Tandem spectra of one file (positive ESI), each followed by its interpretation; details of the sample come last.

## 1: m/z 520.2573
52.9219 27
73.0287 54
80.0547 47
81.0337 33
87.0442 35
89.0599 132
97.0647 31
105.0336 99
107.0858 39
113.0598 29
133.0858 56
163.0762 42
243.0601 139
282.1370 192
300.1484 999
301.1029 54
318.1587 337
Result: By mass alone: 133.0858 C6H13O3+, 89.0599 C4H9O2+, 73.0287 C3H5O2+. Elutes at 3.8 min.

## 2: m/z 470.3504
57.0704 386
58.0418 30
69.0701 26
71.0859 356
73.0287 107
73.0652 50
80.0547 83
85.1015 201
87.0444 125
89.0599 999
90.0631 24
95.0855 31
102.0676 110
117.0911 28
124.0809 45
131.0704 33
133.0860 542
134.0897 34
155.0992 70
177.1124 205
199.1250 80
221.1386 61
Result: By mass alone: 133.0860 C6H13O3+, 89.0599 C4H9O2+, 87.0444 C4H7O2+, 85.1015 C6H13+, 73.0652 C4H9O+, 73.0287 C3H5O2+, 71.0859 C5H11+, 57.0704 C4H9+. Elutes at 5.8 min.

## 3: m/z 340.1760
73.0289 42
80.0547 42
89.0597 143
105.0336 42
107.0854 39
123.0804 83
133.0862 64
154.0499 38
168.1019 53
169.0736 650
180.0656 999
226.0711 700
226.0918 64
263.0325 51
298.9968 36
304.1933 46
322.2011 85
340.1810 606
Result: Formula candidates: C17H26NO6+ 0.72. If C17H26NO6+: assigned ions: 226.0711 C10H12NO5+, 180.0656 C9H10NO3+, 168.1019 C9H14NO2+, 133.0862 C6H13O3+, 123.0804 C8H11O+, 105.0336 C7H5O+, 89.0597 C4H9O2+, 73.0289 C3H5O2+. Elutes at 3.1 min.

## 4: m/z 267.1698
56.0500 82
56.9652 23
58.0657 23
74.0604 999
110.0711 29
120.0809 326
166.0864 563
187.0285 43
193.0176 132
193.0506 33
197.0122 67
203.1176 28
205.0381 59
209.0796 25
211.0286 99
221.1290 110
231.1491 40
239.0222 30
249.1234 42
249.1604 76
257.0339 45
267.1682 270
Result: Ion formula probably C14H23N2O3+. A better scan would help confirm this. Confidence 0.60. Elutes at 0.8 min.
Fragment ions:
- 56.0500 C3H6N+
- 74.0604 C3H8NO+
- 120.0809 C8H10N+
- 166.0864 C9H12NO2+
- 221.1290 C12H17N2O2+ loss of C2H6O
- 231.1491 C14H19N2O+ loss of 2 H2O
- 249.1604 C14H21N2O2+ loss of H2O
- 267.1682 precursor

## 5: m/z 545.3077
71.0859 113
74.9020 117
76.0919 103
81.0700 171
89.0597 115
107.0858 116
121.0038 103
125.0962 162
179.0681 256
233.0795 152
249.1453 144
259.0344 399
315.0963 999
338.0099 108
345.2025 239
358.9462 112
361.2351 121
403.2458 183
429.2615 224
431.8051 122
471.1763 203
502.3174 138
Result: By mass alone: 125.0962 C8H13O+, 107.0858 C8H11+, 89.0597 C4H9O2+, 81.0700 C6H9+, 71.0859 C5H11+. Elutes at 5.0 min.

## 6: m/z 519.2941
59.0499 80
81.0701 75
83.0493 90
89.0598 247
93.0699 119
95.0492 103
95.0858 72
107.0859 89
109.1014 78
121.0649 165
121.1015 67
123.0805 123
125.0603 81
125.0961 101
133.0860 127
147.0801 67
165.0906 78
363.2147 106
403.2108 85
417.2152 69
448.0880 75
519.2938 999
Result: Ion formula probably C27H44NaO8+. A better scan would help confirm this. Confidence 0.77. Elutes at 3.9 min.
Fragment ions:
- 59.0499 C3H7O+
- 81.0701 C6H9+
- 83.0493 C5H7O+
- 93.0699 C7H9+
- 95.0492 C6H7O+
- 95.0858 C7H11+
- 107.0859 C8H11+
- 109.1014 C8H13+
- 121.0649 C8H9O+
- 121.1015 C9H13+
- 123.0805 C8H11O+
- 125.0603 C7H9O2+
- 125.0961 C8H13O+
- 147.0801 C10H11O+
- 165.0906 C10H13O2+
- 363.2147 C19H32NaO5+
- 403.2108 C21H32NaO6+
- 519.2938 precursor

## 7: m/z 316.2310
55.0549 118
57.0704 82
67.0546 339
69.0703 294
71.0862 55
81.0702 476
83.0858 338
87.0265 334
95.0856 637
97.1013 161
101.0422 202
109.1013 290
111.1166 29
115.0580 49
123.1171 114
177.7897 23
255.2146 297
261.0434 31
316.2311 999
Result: Ion formula probably C17H34NO2S+. Confidence 0.64. Elutes at 6.4 min.
Fragment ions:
- 55.0549 C4H7+
- 57.0704 C4H9+
- 67.0546 C5H7+
- 69.0703 C5H9+
- 71.0862 C5H11+
- 81.0702 C6H9+
- 83.0858 C6H11+
- 87.0265 C4H7S+
- 95.0856 C7H11+
- 97.1013 C7H13+
- 101.0422 C5H9S+
- 109.1013 C8H13+
- 111.1166 C8H15+
- 115.0580 C6H11S+
- 123.1171 C9H15+
- 255.2146 C16H31S+ loss of CH3NO2
- 316.2311 precursor

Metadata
Organism or sample type: Homo sapiens
Acquired on: Q Exactive
Method: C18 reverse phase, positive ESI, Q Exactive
Time: day 1
Extract: methanol-water (4:1)
Clinical group: Staphylococcus aureus device infection
Treatment: bacteriophage therapy with antibiotics
Material: saliva swab
Title: Bacteriophage
Keywords: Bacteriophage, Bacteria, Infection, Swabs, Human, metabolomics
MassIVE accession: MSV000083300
